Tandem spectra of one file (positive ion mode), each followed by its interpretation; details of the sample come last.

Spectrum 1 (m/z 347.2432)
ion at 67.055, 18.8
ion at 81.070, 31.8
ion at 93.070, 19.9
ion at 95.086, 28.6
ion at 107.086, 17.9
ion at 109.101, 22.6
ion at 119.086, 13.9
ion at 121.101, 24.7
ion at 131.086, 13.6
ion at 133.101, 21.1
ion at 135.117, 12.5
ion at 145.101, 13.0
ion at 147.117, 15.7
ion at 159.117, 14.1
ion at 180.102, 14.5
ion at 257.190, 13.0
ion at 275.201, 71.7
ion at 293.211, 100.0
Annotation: C18H35O6+; most likely C18H34O6 as [M+H]+. No structure assigned. Class: Fatty Acyls. RT = 220 s.
Fragment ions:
293.211 C18H29O3+
275.201 C18H27O2+
257.190 C18H25O+
159.117 C12H15+
147.117 C11H15+
145.101 C11H13+
135.117 C10H15+
133.101 C10H13+
131.086 C10H11+
119.086 C9H11+
109.101 C8H13+
107.086 C8H11+
95.086 C7H11+
93.070 C7H9+
81.070 C6H9+
67.055 C5H7+
Candidates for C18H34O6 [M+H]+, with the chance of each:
Phloionic acid, O=C(O)CCCCCCCC(O)C(O)CCCCCCCC(=O)O (30%)
not listed (70%)

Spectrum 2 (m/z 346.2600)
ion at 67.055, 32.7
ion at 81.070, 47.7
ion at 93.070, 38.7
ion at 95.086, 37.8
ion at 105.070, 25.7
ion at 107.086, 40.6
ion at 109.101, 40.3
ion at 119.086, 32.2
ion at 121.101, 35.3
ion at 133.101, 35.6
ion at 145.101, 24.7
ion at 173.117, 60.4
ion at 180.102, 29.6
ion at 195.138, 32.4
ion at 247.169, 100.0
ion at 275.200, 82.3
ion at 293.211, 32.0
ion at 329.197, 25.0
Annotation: Best ion formula, uncertain: C18H36NO5+. A better scan would help confirm this. RT = 216 s.
Fragment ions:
293.211 C18H29O3+
275.200 C18H27O2+
247.169 C16H23O2+
180.102 C10H14NO2+
173.117 C9H17O3+
145.101 C11H13+
133.101 C10H13+
119.086 C9H11+
109.101 C8H13+
107.086 C8H11+
105.070 C8H9+
95.086 C7H11+
93.070 C7H9+
81.070 C6H9+
67.055 C5H7+

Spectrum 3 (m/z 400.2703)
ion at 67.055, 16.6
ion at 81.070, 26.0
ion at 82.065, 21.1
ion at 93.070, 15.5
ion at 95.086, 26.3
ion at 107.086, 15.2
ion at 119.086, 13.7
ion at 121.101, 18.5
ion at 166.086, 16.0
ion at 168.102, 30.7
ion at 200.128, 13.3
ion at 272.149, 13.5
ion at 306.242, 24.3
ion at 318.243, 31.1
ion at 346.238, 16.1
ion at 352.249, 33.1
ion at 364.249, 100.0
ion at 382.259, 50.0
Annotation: [M+H]+ of C21H37NO6; a weak lead is Myriocin-12-en, CCCCCCC(=O)C=CCCCCC=CCC(O)C(O)C(N)(CO)C(=O)O or something close to it. RT = 222 s.
Fragment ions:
382.259 C21H36NO5+
364.249 C21H34NO4+
352.249 C20H34NO4+
346.238 C21H32NO3+
318.243 C20H32NO2+
306.242 C19H32NO2+
272.149 C13H22NO5+
200.128 C10H18NO3+
168.102 C9H14NO2+
166.086 C9H12NO2+
119.086 C9H11+
107.086 C8H11+
95.086 C7H11+
93.070 C7H9+
82.065 C5H8N+
81.070 C6H9+
67.055 C5H7+
Candidates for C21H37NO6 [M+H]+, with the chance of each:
Myriocin-12-en, CCCCCCC(=O)C=CCCCCC=CCC(O)C(O)C(N)(CO)C(=O)O (11%)
CCCCCCC(=O)CCCCCCC=CC1OC(=O)C(N)(CO)C(O)C1O (7%)
not listed (82%)

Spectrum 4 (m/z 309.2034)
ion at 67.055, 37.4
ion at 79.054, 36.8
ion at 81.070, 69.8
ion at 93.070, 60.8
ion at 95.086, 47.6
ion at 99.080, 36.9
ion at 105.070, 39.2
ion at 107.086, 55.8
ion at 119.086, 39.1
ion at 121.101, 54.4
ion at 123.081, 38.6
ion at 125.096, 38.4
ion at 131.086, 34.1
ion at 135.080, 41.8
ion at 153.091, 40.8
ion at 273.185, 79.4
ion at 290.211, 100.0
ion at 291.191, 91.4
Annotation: The ion is C18H29O4+. RT = 211 s.
Fragment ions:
273.185 C18H25O2+
153.091 C9H13O2+
135.080 C9H11O+
131.086 C10H11+
125.096 C8H13O+
123.081 C8H11O+
119.086 C9H11+
107.086 C8H11+
105.070 C8H9+
99.080 C6H11O+
95.086 C7H11+
93.070 C7H9+
81.070 C6H9+
79.054 C6H7+
67.055 C5H7+

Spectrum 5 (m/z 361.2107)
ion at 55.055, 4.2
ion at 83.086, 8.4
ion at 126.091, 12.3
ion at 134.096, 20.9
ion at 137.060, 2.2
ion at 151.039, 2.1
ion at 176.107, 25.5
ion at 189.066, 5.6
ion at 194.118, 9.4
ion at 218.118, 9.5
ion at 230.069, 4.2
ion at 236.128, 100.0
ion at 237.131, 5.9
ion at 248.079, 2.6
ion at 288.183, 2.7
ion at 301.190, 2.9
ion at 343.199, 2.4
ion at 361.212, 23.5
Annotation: Formula candidates: C20H29N2O4+ (93% of fragment height). The first would be C20H28N2O4 as [M+H]+. If C20H29N2O4+: main product ions: 236.128 C13H18NO3+, 218.118 C13H16NO2+, 194.118 C11H16NO2+, 189.066 C10H9N2O2+, 176.107 C11H14NO+, 134.096 C9H12N+, 126.091 C7H12NO+, 83.086 C6H11+, 55.055 C4H7+. RT = 208 s

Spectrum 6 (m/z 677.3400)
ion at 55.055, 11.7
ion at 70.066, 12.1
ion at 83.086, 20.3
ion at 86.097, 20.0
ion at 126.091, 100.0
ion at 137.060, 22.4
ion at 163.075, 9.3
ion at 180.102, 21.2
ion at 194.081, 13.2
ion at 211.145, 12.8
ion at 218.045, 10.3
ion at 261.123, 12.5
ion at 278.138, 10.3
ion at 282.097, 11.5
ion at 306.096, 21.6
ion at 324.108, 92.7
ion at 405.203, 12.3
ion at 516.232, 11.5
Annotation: Fragments with one fitting formula: 86.097 C5H12N+, 83.086 C6H11+, 70.066 C4H8N+, 55.055 C4H7+. Often a marker: 86.097 (leucine or isoleucine immonium); isomers are possible. Formula candidates: C33H49N4O11+ (100% of fragment height). RT = 201 s

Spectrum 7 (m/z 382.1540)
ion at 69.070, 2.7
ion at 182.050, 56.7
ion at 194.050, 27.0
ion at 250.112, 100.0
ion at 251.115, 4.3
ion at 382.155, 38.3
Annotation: Likely CSc1nc(NCC=C(C)C)c2ncn(C3OC(CO)C(O)C3O)c2n1 (C16H23N5O4S, [M+H]+). RT = 220 s.
Fragment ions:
382.155 C16H24N5O4S+ (precursor)
250.112 C11H16N5S+ (*n1cnc2c(NCC=C(C)C)nc(SC)nc21)
194.050 C7H8N5S+
182.050 C6H8N5S+
Candidates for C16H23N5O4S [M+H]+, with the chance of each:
CSc1nc(NCC=C(C)C)c2ncn(C3OC(CO)C(O)C3O)c2n1 (75%)
not listed (25%)

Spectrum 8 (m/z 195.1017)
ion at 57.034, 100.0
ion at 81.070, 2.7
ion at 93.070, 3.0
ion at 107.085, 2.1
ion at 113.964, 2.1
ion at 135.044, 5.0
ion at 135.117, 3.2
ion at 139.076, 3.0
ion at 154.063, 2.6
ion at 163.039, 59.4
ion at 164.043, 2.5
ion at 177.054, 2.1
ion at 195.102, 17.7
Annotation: C11H15O3+; most likely C11H14O3 as [M+H]+. No structure assigned. RT = 212 s.
Fragment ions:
195.102 C11H15O3+ (precursor)
135.044 C8H7O2+
57.034 C3H5O+

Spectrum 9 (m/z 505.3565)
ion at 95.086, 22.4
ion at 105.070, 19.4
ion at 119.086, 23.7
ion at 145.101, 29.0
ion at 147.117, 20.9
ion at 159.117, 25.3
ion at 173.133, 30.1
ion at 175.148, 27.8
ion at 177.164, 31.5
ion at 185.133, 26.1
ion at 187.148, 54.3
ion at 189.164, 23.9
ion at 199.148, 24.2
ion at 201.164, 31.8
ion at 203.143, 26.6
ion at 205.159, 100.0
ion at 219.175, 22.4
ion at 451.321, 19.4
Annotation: [M+H]+ of C30H48O6; a weak lead is Arjungenin, CC1(C)CCC2(C(=O)O)CCC3(C)C(=CCC4C5(C)CC(O)C(O)C(C)(CO)C5CCC43C)C2C1O or something close to it. Class: Prenol lipids. RT = 210 s.
Fragment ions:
451.321 C30H43O3+
219.175 C15H23O+
205.159 C14H21O+
203.143 C14H19O+
201.164 C15H21+
199.148 C15H19+
189.164 C14H21+
187.148 C14H19+
185.133 C14H17+
177.164 C13H21+
175.148 C13H19+
173.133 C13H17+
159.117 C12H15+
147.117 C11H15+
145.101 C11H13+
119.086 C9H11+
105.070 C8H9+
95.086 C7H11+
Candidates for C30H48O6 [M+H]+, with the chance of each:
Myrianthic acid, CC1CCC2(C(=O)O)CCC3(C)C(=CCC4C5(C)CC(O)C(O)C(C)(CO)C5CCC43C)C2C1(C)O (15%)
Arjungenin, CC1(C)CCC2(C(=O)O)CCC3(C)C(=CCC4C5(C)CC(O)C(O)C(C)(CO)C5CCC43C)C2C1O (10%)
1,2,3,19-Tetrahydroxyurs-12-en-28-oic acid, CC1CCC2(C(=O)O)CCC3(C)C(=CCC4C5(C)C(O)C(O)C(O)C(C)(C)C5CCC43C)C2C1(C)O (4%)
not listed (71%)

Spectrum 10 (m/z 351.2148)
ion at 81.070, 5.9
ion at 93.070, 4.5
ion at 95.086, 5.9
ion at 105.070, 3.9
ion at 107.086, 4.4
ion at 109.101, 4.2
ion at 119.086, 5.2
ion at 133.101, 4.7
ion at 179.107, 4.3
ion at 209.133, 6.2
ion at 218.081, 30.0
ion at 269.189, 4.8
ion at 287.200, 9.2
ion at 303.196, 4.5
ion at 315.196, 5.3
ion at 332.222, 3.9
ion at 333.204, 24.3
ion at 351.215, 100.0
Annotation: Best ion formula, uncertain: C20H31O5+. RT = 207 s.
Fragment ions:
351.215 C20H31O5+ (precursor)
315.196 C20H27O3+
303.196 C19H27O3+
287.200 C19H27O2+
269.189 C19H25O+
179.107 C11H15O2+
133.101 C10H13+
119.086 C9H11+
109.101 C8H13+
107.086 C8H11+
105.070 C8H9+
95.086 C7H11+
93.070 C7H9+
81.070 C6H9+

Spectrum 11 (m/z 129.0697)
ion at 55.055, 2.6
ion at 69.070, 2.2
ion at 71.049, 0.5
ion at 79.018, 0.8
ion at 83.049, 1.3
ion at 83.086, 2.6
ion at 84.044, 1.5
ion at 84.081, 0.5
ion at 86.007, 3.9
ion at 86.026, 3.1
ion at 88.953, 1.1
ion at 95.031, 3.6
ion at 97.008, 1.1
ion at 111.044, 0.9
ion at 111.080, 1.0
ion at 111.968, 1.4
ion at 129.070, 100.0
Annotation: Fragments with one fitting formula: 55.055 C4H7+. RT = 201 s

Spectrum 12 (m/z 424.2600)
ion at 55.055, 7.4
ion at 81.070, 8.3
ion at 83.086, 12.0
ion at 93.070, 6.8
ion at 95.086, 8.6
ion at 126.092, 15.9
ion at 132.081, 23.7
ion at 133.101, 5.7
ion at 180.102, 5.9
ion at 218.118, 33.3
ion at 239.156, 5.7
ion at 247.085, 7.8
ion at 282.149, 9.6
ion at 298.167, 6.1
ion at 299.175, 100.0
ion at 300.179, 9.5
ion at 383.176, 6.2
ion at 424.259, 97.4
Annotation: Best ion formula, uncertain: C25H34N3O3+. RT = 206 s.
Fragment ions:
424.259 C25H34N3O3+ (precursor)
299.175 C18H23N2O2+
282.149 C18H20NO2+
239.156 C16H19N2+
218.118 C13H16NO2+
180.102 C10H14NO2+
133.101 C10H13+
132.081 C9H10N+
126.092 C7H12NO+
95.086 C7H11+
93.070 C7H9+
83.086 C6H11+
81.070 C6H9+
55.055 C4H7+

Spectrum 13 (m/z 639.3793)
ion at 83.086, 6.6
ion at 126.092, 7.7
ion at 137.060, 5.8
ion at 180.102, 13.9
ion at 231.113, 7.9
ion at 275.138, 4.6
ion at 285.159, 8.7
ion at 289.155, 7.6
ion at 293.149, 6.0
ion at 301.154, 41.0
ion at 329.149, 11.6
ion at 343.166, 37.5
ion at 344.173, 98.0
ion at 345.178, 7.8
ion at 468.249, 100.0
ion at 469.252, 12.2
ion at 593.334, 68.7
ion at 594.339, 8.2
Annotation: Best ion formula, uncertain: C35H51N4O7+. Class: Tetrapyrroles and derivatives. RT = 205 s.
Fragment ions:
593.334 C33H45N4O6+
468.249 C26H34N3O5+
344.173 C19H24N2O4+•
343.166 C19H23N2O4+
329.149 C18H21N2O4+
301.154 C17H21N2O3+
293.149 C15H21N2O4+
289.155 C16H21N2O3+
285.159 C17H21N2O2+
275.138 C15H19N2O3+
231.113 C13H15N2O2+
180.102 C10H14NO2+
137.060 C8H9O2+
126.092 C7H12NO+
83.086 C6H11+

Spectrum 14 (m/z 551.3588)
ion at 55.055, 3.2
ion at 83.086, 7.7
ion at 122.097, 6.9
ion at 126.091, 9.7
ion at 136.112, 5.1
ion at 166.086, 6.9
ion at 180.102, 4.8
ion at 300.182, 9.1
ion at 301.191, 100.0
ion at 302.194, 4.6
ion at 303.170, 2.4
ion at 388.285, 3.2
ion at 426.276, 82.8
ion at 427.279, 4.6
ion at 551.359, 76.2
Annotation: Best ion formula, uncertain: C32H47N4O4+. RT = 225 s.
Fragment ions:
551.359 C32H47N4O4+ (precursor)
426.276 C25H36N3O3+
301.191 C18H25N2O2+
180.102 C10H14NO2+
166.086 C9H12NO2+
136.112 C9H14N+
126.091 C7H12NO+
122.097 C8H12N+
83.086 C6H11+

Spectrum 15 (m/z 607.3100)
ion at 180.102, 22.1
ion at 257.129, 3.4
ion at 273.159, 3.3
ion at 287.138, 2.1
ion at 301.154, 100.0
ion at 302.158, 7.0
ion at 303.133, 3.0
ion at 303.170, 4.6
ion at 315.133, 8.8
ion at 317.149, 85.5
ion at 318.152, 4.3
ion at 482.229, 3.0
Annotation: Best ion formula, uncertain: C33H43N4O7+. Class: Tetrapyrroles and derivatives. RT = 204 s.
Fragment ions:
317.149 C17H21N2O4+
315.133 C17H19N2O4+
303.170 C17H23N2O3+
301.154 C17H21N2O3+
180.102 C10H14NO2+

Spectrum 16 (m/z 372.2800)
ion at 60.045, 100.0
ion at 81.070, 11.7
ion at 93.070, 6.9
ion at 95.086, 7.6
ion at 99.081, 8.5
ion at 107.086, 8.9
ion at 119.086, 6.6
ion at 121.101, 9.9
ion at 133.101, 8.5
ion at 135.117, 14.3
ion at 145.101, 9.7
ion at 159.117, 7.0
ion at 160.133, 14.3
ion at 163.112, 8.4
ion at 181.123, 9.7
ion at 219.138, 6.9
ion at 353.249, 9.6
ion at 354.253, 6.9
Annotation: Fragments with one fitting formula: 159.117 C12H15+, 145.101 C11H13+, 135.117 C10H15+, 133.101 C10H13+, 119.086 C9H11+, 107.086 C8H11+, 95.086 C7H11+, 93.070 C7H9+, 81.070 C6H9+, 60.045 C2H6NO+. RT = 215 s

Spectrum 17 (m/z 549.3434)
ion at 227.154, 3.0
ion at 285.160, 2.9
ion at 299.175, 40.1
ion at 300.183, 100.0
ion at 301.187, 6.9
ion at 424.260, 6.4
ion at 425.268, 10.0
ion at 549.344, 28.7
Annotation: Best ion formula, uncertain: C32H45N4O4+. This ion alone may not settle the call. RT = 222 s.
Fragment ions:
549.344 C32H45N4O4+ (precursor)
425.268 C27H37O4+
424.260 C25H34N3O3+
300.183 C18H24N2O2+•
299.175 C18H23N2O2+

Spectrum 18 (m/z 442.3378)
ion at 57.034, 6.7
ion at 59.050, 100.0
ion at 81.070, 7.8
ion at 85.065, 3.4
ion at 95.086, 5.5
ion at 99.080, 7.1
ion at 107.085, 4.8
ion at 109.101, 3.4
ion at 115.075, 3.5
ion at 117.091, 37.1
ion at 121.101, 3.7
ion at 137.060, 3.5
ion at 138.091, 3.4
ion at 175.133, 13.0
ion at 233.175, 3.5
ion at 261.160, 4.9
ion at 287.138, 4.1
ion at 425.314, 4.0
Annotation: Tentatively PPG (7), CC(O)COC(C)COC(C)COC(C)COC(C)COC(C)COC(C)CO (C21H44O8, [M+NH4]+). RT = 213 s.
Fragment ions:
175.133 C9H19O3+
117.091 C6H13O2+
107.085 C8H11+
99.080 C6H11O+
95.086 C7H11+
81.070 C6H9+
59.050 C3H7O+
57.034 C3H5O+
Candidates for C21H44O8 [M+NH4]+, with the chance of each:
PPG (7), CC(O)COC(C)COC(C)COC(C)COC(C)COC(C)COC(C)CO (68%)
CC(O)COCC(C)OCC(C)OCC(C)OCC(C)OCC(C)OCC(C)O (5%)
not listed (27%)

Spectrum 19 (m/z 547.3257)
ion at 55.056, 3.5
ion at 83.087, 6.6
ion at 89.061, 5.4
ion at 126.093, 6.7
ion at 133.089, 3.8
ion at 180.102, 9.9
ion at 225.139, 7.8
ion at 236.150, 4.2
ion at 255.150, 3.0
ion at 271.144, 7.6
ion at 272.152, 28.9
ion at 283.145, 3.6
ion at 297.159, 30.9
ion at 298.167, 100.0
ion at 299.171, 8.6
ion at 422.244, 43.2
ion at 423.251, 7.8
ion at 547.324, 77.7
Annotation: Best ion formula, uncertain: C32H43N4O4+. A better scan would help confirm this. RT = 211 s.
Fragment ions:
547.324 C32H43N4O4+ (precursor)
422.244 C25H32N3O3+
298.167 C18H22N2O2+•
297.159 C18H21N2O2+
272.152 C16H20N2O2+•
271.144 C16H19N2O2+
225.139 C15H17N2+
180.102 C10H14NO2+

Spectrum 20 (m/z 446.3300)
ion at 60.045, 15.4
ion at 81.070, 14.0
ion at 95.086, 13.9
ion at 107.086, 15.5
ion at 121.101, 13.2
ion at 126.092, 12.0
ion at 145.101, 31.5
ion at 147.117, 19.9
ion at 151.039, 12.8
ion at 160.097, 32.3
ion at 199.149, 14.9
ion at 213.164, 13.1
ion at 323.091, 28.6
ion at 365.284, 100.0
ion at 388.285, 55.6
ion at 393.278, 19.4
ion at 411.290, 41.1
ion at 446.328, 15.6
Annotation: Fragments with one fitting formula: 147.117 C11H15+, 145.101 C11H13+, 107.086 C8H11+, 95.086 C7H11+, 81.070 C6H9+, 60.045 C2H6NO+. RT = 207 s

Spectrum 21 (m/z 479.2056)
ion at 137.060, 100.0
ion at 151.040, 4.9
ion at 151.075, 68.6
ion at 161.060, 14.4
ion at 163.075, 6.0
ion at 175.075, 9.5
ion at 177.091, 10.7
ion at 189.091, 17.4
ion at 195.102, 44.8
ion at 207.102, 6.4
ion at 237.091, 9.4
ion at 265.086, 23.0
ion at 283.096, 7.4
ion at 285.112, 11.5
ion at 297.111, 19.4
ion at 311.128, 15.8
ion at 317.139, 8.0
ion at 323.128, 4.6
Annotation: Best ion formula, uncertain: C28H31O7+. RT = 208 s.
Fragment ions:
323.128 C20H19O4+
317.139 C18H21O5+
311.128 C19H19O4+
297.111 C18H17O4+
285.112 C17H17O4+
283.096 C17H15O4+
265.086 C17H13O3+
237.091 C16H13O2+
207.102 C12H15O3+
195.102 C11H15O3+
189.091 C12H13O2+
177.091 C11H13O2+
175.075 C11H11O2+
163.075 C10H11O2+
161.060 C10H9O2+
151.075 C9H11O2+
151.040 C8H7O3+
137.060 C8H9O2+

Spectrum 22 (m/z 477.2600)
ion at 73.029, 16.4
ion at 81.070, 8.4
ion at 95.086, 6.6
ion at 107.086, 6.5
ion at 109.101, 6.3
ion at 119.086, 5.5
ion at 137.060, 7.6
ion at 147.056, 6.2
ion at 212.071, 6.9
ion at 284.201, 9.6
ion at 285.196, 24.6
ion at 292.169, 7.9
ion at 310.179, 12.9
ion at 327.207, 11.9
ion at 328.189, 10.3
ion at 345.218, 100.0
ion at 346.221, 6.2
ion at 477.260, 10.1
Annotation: C25H37N2O7+; most likely C25H36N2O7 as [M+H]+. No structure assigned. RT = 221 s.
Fragment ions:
477.260 C25H37N2O7+ (precursor)
345.218 C20H29N2O3+
328.189 C20H26NO3+
327.207 C20H27N2O2+
310.179 C20H24NO2+
285.196 C18H25N2O+
284.201 C19H26NO+
212.071 C13H10NO2+
147.056 C8H7N2O+
137.060 C8H9O2+
119.086 C9H11+
109.101 C8H13+
107.086 C8H11+
95.086 C7H11+
81.070 C6H9+
73.029 C3H5O2+

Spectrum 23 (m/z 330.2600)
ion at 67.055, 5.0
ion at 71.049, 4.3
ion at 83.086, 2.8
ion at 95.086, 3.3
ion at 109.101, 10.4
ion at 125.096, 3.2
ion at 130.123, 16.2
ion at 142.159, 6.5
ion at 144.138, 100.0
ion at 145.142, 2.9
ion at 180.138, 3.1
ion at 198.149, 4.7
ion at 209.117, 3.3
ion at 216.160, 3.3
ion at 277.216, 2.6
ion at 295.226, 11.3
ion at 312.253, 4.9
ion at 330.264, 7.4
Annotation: Fragments with one fitting formula: 109.101 C8H13+. RT = 212 s

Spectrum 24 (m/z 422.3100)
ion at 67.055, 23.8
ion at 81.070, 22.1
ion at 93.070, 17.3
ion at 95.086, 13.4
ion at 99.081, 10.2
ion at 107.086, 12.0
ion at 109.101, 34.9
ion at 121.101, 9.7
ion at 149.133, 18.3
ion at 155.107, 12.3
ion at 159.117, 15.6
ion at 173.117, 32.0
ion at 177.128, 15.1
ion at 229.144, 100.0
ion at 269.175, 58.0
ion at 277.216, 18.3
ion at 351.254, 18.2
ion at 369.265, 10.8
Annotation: Probably MG 18:1;O3, C21H40O7, as [M+NH4]+. RT = 214 s.
Fragment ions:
369.265 C21H37O5+
351.254 C21H35O4+
277.216 C18H29O2+
229.144 C12H21O4+
177.128 C12H17O+
173.117 C9H17O3+
159.117 C12H15+
155.107 C9H15O2+
149.133 C11H17+
109.101 C8H13+
107.086 C8H11+
99.081 C6H11O+
95.086 C7H11+
93.070 C7H9+
81.070 C6H9+
67.055 C5H7+

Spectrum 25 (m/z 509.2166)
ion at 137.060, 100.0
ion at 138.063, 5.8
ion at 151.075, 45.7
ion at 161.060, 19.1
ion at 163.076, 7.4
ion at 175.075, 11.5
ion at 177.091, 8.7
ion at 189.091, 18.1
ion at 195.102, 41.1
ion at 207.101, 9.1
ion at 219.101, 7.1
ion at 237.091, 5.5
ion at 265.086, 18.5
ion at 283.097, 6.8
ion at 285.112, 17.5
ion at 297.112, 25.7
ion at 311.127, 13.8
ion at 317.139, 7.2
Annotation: C29H33O8+; most likely C29H32O8 as [M+H]+. No structure assigned. RT = 209 s.
Fragment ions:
317.139 C18H21O5+
311.127 C19H19O4+
297.112 C18H17O4+
285.112 C17H17O4+
283.097 C17H15O4+
265.086 C17H13O3+
237.091 C16H13O2+
219.101 C13H15O3+
207.101 C12H15O3+
195.102 C11H15O3+
189.091 C12H13O2+
177.091 C11H13O2+
175.075 C11H11O2+
163.076 C10H11O2+
161.060 C10H9O2+
151.075 C9H11O2+
137.060 C8H9O2+

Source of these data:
Organism or sample type: Homo sapiens
Acquired on: Q Exactive
Clinical group: healthy
Extract: ethanol-water (9:1)
Method: C18 positive ESI, Q Exactive
Material: feces
Data set: Amerindians UrbanizationGradient
Tags: feces, urine, skin, urban
